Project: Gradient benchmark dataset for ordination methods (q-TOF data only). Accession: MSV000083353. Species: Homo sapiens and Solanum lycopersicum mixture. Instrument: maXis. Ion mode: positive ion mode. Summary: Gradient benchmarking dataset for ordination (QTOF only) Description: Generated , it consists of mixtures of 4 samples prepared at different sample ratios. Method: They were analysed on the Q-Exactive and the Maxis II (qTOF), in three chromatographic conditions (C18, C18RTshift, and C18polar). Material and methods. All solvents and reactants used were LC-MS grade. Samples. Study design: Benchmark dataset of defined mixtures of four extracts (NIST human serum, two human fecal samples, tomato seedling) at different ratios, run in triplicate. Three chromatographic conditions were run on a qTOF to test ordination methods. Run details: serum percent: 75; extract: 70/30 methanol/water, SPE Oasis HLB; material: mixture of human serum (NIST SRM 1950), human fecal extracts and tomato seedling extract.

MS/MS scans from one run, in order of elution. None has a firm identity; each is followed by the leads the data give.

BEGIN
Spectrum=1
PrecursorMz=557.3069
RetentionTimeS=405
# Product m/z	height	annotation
95.087	9	C7H11+
109.102	13	C8H13+
123.118	8	C9H15+
191.002	6
221.229	7
239.238	58	C16H31O+
240.241	8
257.248	16	C16H33O2+
313.274	100	C19H37O3+
314.278	21
END
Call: Tentatively the lipid SQMG 16:0 (C25H48O11S, [M+H]+). (p = 0.66)

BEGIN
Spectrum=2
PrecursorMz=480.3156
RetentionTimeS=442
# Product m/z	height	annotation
98.983	4	H4O4P+
121.102	6	C9H13+
135.119	3
155.012	6
265.253	3
308.296	28	C20H38NO+ (C3H9O6P lost)
309.300	9
339.290	100	C21H39O3+ (C2H8NO4P lost)
340.293	30
341.296	4
END
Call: Tentatively the lipid LPE 18:1 (C23H46NO7P, [M+H]+). (p = 0.62)

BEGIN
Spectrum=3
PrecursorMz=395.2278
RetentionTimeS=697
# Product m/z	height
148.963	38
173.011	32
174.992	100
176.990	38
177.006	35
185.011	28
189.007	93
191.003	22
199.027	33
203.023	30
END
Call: Probably not a sample metabolite as such: calcium adduct ion, CaC15H37N3O6+. (p = 0.77)

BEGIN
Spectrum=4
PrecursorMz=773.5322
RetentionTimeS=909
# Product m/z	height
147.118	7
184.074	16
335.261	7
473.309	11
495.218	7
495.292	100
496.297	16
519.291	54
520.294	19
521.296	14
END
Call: Ion formula probably C42H78O10P+.

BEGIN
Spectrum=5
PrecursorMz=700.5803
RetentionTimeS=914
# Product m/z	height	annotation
183.045	6	C12H7O2+
184.074	20	C12H10NO+
252.269	9	C17H34N+
256.265	4
264.269	100	C18H34N+
265.268	19
282.285	18
520.506	9	C34H66NO2+ (C6H12O6 lost)
575.502	18	C37H67O4+ (C3H11NO4 lost)
576.505	6
END
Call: C40H78NO8+; most likely C40H77NO8 as [M+H]+. No structure assigned. Class: Sphingolipids. (p = 0.95)
